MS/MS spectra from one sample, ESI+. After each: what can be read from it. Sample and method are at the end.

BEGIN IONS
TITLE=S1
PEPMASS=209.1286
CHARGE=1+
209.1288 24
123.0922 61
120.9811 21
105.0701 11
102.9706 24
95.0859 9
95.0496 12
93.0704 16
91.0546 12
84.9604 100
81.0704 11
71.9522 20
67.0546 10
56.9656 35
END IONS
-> Best ion formula, uncertain: C11H17N2O2+. The call may need more than this one scan. Much of the strong signal is not assigned to this ion. Retention 120 s.

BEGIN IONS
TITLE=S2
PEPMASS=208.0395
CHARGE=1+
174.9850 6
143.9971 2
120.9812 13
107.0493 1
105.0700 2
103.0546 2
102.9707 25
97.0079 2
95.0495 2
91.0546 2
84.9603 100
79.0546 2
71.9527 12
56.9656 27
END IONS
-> Likely inorganic or metal-containing ion. Retention 109 s.

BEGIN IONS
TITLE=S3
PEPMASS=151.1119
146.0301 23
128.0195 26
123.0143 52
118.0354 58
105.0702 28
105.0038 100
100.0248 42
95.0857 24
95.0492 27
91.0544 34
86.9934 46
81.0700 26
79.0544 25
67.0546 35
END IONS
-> Composition C10H15O+; not identified further. Much of the strong signal is not assigned to this ion. Retention 115 s.

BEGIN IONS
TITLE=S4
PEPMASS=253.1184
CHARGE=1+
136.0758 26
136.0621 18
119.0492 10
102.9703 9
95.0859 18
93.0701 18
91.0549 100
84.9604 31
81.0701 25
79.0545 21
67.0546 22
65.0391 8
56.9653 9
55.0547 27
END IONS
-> Ion C12H17N2O4+, likely [M+H]+ of C12H16N2O4; structure open. Retention 95 s.
Fragment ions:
55.0547 C4H7+
65.0391 C5H5+
67.0546 C5H7+
79.0545 C6H7+
81.0701 C6H9+
91.0549 C7H7+
93.0701 C7H9+
95.0859 C7H11+
119.0492 C8H7O+
136.0758 C8H10NO+

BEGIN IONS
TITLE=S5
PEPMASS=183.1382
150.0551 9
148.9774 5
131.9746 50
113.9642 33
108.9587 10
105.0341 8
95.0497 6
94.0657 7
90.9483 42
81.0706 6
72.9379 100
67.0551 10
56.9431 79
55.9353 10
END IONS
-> Best ion formula, uncertain: C11H19O2+. The call may need more than this one scan. Much of the strong signal is not assigned to this ion. Retention 113 s.

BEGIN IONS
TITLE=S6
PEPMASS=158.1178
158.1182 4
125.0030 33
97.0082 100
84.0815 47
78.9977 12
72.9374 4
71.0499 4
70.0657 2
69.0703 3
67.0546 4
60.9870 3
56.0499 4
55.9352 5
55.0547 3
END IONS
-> Best ion formula, uncertain: C8H16NO2+. Much of the strong signal is not assigned to this ion. Retention 112 s.

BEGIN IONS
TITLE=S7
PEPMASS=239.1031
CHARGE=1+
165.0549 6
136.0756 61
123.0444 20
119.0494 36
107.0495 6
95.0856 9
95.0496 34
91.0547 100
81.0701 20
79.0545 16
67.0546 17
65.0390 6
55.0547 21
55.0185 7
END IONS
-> [M+H]+ of C11H14N2O4; probably Gly-Tyr, NCC(=O)NC(Cc1ccc(O)cc1)C(=O)O or a near isomer. Retention 120 s.
Ranked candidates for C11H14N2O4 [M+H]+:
Gly-Tyr, NCC(=O)NC(Cc1ccc(O)cc1)C(=O)O (0.78)
other (0.22)
Fragment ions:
55.0185 C3H3O+
55.0547 C4H7+
65.0390 C5H5+
67.0546 C5H7+
79.0545 C6H7+
81.0701 C6H9+
91.0547 C7H7+
95.0496 C6H7O+
95.0856 C7H11+
107.0495 C7H7O+
119.0494 C8H7O+
123.0444 C7H7O2+
136.0756 C8H10NO+
165.0549 C9H9O3+ (C2H6N2O lost)

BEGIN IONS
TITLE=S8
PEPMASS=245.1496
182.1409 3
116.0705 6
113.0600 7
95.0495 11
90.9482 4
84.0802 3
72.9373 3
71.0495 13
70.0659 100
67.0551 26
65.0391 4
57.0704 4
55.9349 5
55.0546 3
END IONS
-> Ion C11H21N2O4+, likely [M+H]+ of C11H20N2O4; structure open. Retention 121 s.
Ranked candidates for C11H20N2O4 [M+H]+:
CC(=CC(=O)NCCCC(N)C(=O)O)CCO (in silico) (0.20)
CC(=CC(=O)NC(CCCN)C(=O)O)CCO (in silico) (0.03)
other (0.77)
Fragment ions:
57.0704 C4H9+
67.0551 C5H7+
70.0659 C4H8N+
71.0495 C4H7O+
95.0495 C6H7O+
113.0600 C6H9O2+
116.0705 C5H10NO2+

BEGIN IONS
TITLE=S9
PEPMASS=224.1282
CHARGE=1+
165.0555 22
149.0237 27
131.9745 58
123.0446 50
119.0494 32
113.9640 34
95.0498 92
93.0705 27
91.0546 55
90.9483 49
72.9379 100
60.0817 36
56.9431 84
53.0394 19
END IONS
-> Composition C12H18NO3+; not identified further. Retention 102 s.
Fragment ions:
53.0394 C4H5+
60.0817 C3H10N+
91.0546 C7H7+
93.0705 C7H9+
95.0498 C6H7O+
119.0494 C8H7O+
123.0446 C7H7O2+
165.0555 C9H9O3+ (C3H9N lost)

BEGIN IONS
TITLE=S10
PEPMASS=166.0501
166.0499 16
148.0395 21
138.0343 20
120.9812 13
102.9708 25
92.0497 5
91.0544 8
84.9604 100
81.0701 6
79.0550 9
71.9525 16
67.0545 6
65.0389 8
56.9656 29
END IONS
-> Best ion formula, uncertain: C8H8NO3+. Much of the strong signal is not assigned to this ion. Retention 101 s.

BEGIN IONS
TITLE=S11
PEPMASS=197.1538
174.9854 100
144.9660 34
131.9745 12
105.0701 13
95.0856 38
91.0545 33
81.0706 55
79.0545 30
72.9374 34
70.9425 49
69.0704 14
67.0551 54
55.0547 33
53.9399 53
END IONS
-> Composition C12H21O2+; not identified further. Much of the strong signal is not assigned to this ion. Retention 115 s.

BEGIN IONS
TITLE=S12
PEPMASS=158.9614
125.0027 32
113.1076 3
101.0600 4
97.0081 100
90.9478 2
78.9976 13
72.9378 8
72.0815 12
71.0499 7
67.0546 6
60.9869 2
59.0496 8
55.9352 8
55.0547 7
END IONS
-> No confident match or formula. Retention 94 s.

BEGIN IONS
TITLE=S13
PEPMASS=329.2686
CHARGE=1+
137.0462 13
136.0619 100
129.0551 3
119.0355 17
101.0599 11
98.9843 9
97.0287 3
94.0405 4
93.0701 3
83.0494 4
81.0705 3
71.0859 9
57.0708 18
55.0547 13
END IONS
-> Fragments with one fitting formula: 119.0355 C5H3N4+, 101.0599 C5H9O2+, 71.0859 C5H11+, 55.0547 C4H7+. Retention 95 s.

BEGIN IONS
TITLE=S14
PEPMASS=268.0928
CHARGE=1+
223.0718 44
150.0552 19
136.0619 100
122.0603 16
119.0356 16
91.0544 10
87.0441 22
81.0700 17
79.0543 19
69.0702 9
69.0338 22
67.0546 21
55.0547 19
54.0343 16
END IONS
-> Precursor loses CH3NO to 223.0718. Fragments with one fitting formula: 136.0619 C5H6N5+, 122.0603 C7H8NO+, 119.0356 C5H3N4+, 91.0544 C7H7+, 87.0441 C4H7O2+, 81.0700 C6H9+, 79.0543 C6H7+, 69.0702 C5H9+, 69.0338 C4H5O+, 67.0546 C5H7+, 55.0547 C4H7+, 54.0343 C3H4N+. Possible markers: 136.0619 (protonated adenine). Retention 109 s.

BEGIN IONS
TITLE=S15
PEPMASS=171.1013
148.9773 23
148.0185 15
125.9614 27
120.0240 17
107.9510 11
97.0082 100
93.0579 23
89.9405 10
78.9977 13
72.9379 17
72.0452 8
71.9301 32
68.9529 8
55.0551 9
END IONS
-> Best ion formula, uncertain: C9H15O3+. The call may need more than this one scan. Much of the strong signal is not assigned to this ion. Retention 113 s.

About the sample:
Mass spectrometer: Thermo-Fisher Q-Orbitrap MS/MS
Preparation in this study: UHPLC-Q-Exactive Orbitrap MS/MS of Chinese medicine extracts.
Study design: Non-targeted UHPLC-Q-Exactive screening of pyrrolizidine alkaloids in Chinese medicinal plants. Runs are plant extracts.
Study: B metadata-massive datasets upload-2021-11-1
Repository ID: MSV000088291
